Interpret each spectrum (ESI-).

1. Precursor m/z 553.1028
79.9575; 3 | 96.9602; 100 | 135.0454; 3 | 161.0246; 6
Formula candidates: C24H25O13S- (100% of fragment height). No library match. Collision energy 27.5.

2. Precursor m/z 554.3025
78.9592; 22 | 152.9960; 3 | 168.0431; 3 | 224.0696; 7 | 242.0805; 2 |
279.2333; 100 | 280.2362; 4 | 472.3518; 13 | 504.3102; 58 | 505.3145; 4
Likely the lipid LPC 18:2 (C26H50NO7P, [M+Cl]-). Confidence 0.71. Collision energy 27.5.
Peak assignments: 279.2333 C18H31O2-

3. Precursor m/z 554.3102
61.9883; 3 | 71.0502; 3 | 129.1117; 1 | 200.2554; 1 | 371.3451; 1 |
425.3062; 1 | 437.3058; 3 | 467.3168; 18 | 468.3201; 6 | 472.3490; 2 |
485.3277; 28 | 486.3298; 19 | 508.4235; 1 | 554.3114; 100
Tentative composition C25H49NO10P-. Collision energy 27.5.
